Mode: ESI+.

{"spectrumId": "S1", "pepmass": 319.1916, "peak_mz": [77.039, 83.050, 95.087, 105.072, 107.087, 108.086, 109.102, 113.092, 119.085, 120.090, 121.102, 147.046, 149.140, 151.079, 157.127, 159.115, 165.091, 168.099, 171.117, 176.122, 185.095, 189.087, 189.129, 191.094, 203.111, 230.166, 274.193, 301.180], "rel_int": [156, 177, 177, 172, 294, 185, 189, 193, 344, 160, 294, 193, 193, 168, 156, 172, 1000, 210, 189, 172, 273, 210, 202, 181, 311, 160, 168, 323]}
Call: Best ion formula, uncertain: C19H27O4+. A better scan would help confirm this. Some main peaks are unassigned, so the spectrum may be mixed. Retention 3.5 min.

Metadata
Species: Homo sapiens
Acquired on: maXis
Study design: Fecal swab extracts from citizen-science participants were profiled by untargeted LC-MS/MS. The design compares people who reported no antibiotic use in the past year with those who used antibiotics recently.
Extract: 90% ethanol
Method: RP C18 LC-MS/MS positive, maXis qTOF
Material: feces (swab extract)
Project: AMG 500 antibiotics 09222016
